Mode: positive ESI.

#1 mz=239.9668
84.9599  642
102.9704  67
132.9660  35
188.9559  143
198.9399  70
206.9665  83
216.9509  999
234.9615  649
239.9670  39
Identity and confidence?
Likely inorganic or metal-containing ion. Retention 37 s.

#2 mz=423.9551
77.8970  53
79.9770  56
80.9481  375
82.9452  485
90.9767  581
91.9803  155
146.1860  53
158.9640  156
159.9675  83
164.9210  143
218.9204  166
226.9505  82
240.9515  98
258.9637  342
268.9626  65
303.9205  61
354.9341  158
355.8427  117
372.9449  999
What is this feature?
Likely inorganic or metal-containing ion. Retention 37 s.

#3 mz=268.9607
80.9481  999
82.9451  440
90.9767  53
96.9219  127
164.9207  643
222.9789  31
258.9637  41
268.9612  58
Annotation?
Likely inorganic or metal-containing ion. Retention 37 s.

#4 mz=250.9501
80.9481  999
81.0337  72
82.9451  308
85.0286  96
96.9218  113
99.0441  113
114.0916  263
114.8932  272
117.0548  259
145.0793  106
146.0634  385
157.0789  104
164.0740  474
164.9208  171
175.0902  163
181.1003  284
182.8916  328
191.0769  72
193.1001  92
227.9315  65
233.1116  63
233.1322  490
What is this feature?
Likely inorganic or metal-containing ion. A better scan would help confirm this. Retention 37 s.

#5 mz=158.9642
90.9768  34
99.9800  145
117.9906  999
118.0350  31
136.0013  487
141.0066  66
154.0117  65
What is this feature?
Likely inorganic or metal-containing ion. A better scan would help confirm this. Retention 38 s.

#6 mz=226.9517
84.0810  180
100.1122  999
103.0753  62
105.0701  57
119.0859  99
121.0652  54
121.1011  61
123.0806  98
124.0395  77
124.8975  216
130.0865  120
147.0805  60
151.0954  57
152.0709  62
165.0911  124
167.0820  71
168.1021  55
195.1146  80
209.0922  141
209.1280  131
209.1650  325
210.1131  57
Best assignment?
Likely inorganic or metal-containing ion. A better scan would help confirm this. Retention 39 s.

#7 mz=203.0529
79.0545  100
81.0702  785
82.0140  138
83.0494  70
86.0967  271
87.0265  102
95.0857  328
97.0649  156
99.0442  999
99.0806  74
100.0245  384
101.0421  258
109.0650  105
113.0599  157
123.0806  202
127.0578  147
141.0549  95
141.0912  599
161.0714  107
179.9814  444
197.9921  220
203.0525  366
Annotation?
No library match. Formula: undetermined. By mass alone: 79.0545 C6H7+. Retention 40 s.

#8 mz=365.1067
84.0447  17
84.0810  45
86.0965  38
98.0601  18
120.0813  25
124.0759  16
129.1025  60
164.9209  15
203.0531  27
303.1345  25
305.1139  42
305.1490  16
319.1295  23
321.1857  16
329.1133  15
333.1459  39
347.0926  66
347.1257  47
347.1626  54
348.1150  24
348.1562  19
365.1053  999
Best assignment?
Likely metal adduct ion. Retention 41 s.

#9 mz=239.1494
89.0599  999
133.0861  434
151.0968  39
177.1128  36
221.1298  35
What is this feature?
Likely pentaethylene glycol, OCCOCCOCCOCCOCCO (C10H22O6, [M+H]+). Likely class: Organooxygen compounds. Retention 43 s.
Annotated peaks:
133.0861 C6H13O3+ from *CCOCCOCCO
89.0599 C4H9O2+ from *CCOCCO
Possible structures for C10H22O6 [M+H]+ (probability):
pentaethylene glycol, OCCOCCOCCOCCOCCO, p=0.84
something else, p=0.16

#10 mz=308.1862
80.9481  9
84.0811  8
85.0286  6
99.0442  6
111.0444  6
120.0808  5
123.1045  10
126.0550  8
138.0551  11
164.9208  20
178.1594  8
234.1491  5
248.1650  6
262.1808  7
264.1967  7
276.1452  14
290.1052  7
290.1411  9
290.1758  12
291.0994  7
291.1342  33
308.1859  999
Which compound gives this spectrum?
Best ion formula, uncertain: C17H26NO4+. Retention 43 s.
Annotated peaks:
308.1859 C17H26NO4+ precursor
290.1758 C17H24NO3+ loss of H2O
264.1967 C16H26NO2+ loss of CO2
262.1808 C16H24NO2+ loss of CH2O2
248.1650 C15H22NO2+ loss of C2H4O2
234.1491 C14H20NO2+ loss of C3H6O2
178.1594 C12H20N+ loss of C5H6O4
138.0551 C7H8NO2+ loss of C10H18O2
126.0550 C6H8NO2+ loss of C11H18O2
120.0808 C8H10N+ loss of C9H16O4
111.0444 C6H7O2+ loss of C11H19NO2
99.0442 C5H7O2+
85.0286 C4H5O2+
84.0811 C5H10N+

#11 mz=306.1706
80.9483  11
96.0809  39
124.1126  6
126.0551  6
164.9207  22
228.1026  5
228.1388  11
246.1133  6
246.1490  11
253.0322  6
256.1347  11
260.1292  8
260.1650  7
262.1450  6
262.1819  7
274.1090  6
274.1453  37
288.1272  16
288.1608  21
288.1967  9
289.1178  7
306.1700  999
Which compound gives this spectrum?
Composition C17H24NO4+; not identified further. Retention 44 s.

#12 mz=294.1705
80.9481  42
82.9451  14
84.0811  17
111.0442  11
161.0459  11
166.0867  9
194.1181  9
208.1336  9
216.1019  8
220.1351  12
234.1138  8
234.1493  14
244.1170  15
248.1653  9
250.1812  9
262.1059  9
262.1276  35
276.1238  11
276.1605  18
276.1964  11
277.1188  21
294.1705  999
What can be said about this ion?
Composition C16H24NO4+; not identified further. A better scan would help confirm this. Retention 44 s.
Annotated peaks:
294.1705 C16H24NO4+ precursor
276.1605 C16H22NO3+ loss of H2O
250.1812 C15H24NO2+ loss of CO2
248.1653 C15H22NO2+ loss of CH2O2
234.1493 C14H20NO2+ loss of C2H4O2
216.1019 C13H14NO2+ loss of C3H10O2
208.1336 C12H18NO2+ loss of C4H6O2
194.1181 C11H16NO2+ loss of C5H8O2
166.0867 C9H12NO2+ loss of C7H12O2
111.0442 C6H7O2+ loss of C10H17NO2
84.0811 C5H10N+

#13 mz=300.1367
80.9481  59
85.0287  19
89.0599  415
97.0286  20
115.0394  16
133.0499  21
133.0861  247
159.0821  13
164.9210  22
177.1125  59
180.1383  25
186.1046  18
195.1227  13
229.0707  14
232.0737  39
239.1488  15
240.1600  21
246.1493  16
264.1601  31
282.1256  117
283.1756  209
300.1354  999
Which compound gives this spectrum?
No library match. Formula: undetermined. Losses from the precursor: H2O to 282.1256. By mass alone: 133.0861 C6H13O3+, 89.0599 C4H9O2+. Retention 44 s.

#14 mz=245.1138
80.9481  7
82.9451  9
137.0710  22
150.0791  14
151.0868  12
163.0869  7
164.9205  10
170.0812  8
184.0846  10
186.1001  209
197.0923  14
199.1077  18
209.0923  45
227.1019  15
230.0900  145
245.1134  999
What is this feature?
Likely Palythine, COC1=C(NCC(=O)O)CC(O)(CO)CC1=N (C10H16N2O5, [M+H]+). Likely class: Carboxylic acids and derivatives. Retention 45 s.
Annotated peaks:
245.1134 C10H17N2O5+ precursor
230.0900 C9H14N2O5+•
227.1019 C10H15N2O4+ loss of H2O
209.0923 C10H13N2O3+ loss of 2 H2O
199.1077 C9H15N2O3+ loss of CH2O2
197.0923 C9H13N2O3+ loss of CH4O2
151.0868 C8H11N2O+ loss of C2H6O4
137.0710 C7H9N2O+ loss of C3H8O4
Possible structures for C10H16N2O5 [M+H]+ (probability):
Palythine, COC1=C(NCC(=O)O)CC(O)(CO)CC1=N, p=0.79
something else, p=0.21

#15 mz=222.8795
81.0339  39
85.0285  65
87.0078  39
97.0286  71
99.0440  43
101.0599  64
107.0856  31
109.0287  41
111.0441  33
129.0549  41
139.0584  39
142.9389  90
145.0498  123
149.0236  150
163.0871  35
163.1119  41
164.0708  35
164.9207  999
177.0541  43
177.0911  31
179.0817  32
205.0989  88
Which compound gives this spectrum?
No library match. Formula: undetermined. Retention 47 s.

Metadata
Source given for the study: Ocean Environmental Samples
MS platform: Q Exactive
Method: Q Exactive
Title: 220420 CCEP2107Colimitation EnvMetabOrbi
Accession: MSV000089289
